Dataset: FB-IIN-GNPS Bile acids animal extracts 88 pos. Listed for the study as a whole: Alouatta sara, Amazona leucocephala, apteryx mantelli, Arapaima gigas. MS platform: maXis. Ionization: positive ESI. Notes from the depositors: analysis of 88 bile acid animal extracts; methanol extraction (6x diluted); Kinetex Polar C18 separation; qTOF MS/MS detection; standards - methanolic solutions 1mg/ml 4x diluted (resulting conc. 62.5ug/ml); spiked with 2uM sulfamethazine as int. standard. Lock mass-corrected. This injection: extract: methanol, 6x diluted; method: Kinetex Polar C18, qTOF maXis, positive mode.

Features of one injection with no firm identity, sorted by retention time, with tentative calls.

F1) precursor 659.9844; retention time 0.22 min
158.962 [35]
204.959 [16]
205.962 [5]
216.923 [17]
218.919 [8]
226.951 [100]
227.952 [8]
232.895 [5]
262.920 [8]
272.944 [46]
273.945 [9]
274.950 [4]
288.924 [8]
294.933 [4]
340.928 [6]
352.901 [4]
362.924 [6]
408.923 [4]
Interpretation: Reads as inorganic or metal-containing ion. Estimated probability 0.80.

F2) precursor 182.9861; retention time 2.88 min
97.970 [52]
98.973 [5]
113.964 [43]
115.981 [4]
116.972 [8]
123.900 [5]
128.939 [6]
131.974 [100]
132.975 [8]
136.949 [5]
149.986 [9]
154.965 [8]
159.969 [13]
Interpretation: Reads as inorganic or metal-containing ion. Estimated probability 0.80.

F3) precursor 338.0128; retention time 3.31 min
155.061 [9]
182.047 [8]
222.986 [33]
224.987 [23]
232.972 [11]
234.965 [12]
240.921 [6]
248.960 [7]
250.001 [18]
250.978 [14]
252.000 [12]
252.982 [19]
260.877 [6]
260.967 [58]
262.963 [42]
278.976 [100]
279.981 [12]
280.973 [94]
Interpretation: Tentative composition C13H13BrN3O3+.

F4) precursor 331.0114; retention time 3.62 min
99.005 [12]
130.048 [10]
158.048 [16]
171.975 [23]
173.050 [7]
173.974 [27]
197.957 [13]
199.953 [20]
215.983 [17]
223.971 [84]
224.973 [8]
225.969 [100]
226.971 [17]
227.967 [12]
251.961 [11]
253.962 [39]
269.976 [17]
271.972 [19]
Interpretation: Reads as inorganic or metal-containing ion. Estimated probability 0.65.

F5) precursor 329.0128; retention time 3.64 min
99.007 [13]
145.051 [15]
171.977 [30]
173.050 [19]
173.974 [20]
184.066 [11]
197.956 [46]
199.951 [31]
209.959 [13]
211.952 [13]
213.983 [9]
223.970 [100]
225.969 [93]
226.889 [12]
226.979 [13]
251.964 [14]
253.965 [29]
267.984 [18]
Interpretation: Tentative composition C12H14BrN2O4+.

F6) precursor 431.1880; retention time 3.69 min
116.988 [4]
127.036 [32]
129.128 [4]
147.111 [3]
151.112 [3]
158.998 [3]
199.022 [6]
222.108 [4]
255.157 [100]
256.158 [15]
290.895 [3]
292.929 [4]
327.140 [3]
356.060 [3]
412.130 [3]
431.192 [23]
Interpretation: Tentative composition C18H32NaO10+. Estimated probability 0.83.
Fragment ions: 127.036 C4H8NaO3+; 129.128 C8H17O+; 199.022 C6H8NaO6+; 255.157 C12H24NaO4+; 431.192 C18H32NaO10+ precursor

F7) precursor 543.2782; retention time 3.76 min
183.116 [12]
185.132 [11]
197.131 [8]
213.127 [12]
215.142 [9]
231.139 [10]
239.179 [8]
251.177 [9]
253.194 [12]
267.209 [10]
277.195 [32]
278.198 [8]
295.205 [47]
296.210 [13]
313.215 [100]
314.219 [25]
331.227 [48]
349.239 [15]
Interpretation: Ion C27H43O11+, likely [M+H]+ of C27H42O11; structure open. Likely class: Steroids and steroid derivatives. Estimated probability 0.86.
Structure candidates for C27H42O11 [M+H]+, most likely first: CC12CCC(OC3OC(C(=O)O)C(O)C(O)C3O)CC1CCC1C2C(O)CC2(C)C1CCC2(O)C(=O)CO 8%; CC12CCC(O)CC1CCC1C2C(O)CC2(C)C1CCC2(O)C(=O)COC1OC(C(=O)O)C(O)C(O)C1O 7%; none of these 85%
Fragment ions: 183.116 C14H15+; 185.132 C14H17+; 213.127 C15H17O+; 215.142 C15H19O+; 239.179 C18H23+; 253.194 C19H25+; 267.209 C20H27+; 277.195 C21H25+; 295.205 C21H27O+; 313.215 C21H29O2+; 331.227 C21H31O3+

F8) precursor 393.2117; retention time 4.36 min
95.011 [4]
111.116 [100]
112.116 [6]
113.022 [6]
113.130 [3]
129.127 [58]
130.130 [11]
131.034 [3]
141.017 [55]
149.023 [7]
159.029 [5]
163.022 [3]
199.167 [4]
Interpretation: Fragments with one fitting formula: 129.127 C8H17O+, 111.116 C8H15+.

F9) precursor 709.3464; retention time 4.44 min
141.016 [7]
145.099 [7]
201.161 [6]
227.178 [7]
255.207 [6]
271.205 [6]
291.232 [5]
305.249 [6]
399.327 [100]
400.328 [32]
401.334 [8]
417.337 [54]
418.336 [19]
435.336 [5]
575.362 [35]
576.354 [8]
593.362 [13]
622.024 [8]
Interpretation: Ion C33H57O14S+, likely [M+H]+ of C33H56O14S; structure open. Estimated probability 0.82.
Fragment ions: 271.205 C19H27O+; 291.232 C19H31O2+; 305.249 C17H37O2S+; 399.327 C24H47O2S+; 417.337 C24H49O3S+

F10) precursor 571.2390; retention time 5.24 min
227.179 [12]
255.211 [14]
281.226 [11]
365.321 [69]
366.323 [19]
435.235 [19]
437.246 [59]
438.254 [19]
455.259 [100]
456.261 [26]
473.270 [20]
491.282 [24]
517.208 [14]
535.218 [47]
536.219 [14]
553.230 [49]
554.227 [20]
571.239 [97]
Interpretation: Precursor loses 2 H2O to 535.218, 3 H2O to 517.208, SO3 to 491.282.

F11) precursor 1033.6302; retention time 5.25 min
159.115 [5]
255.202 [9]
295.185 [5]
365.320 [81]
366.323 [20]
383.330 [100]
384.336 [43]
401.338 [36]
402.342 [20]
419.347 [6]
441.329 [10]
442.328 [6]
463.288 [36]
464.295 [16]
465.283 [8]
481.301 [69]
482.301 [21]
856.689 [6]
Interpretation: Tentative composition C54H97O14S2+. Estimated probability 0.57.
Fragment ions: 365.320 C27H41+; 383.330 C27H43O+; 384.336 C27H44O+•; 464.295 C27H44O4S+•

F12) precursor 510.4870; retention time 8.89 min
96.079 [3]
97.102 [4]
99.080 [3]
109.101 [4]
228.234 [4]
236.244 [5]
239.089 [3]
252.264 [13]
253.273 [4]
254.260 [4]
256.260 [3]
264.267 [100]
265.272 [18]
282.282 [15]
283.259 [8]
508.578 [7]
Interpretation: Lipid Cer 32:1;O2 (C32H63NO3, [M+H]+); chains and positions are not fixed. A better scan would help confirm this. Estimated probability 0.90.
Fragment ions: 264.267 C18H34N+

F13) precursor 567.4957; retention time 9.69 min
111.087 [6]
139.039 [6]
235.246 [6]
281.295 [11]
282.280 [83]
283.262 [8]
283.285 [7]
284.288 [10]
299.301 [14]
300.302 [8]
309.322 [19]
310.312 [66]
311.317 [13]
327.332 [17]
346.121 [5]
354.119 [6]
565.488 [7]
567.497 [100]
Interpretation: Fragments with one fitting formula: 139.039 C7H7O3+.

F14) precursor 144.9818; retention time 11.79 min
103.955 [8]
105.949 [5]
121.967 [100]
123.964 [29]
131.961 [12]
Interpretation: Reads as inorganic or metal-containing ion. Estimated probability 0.80.
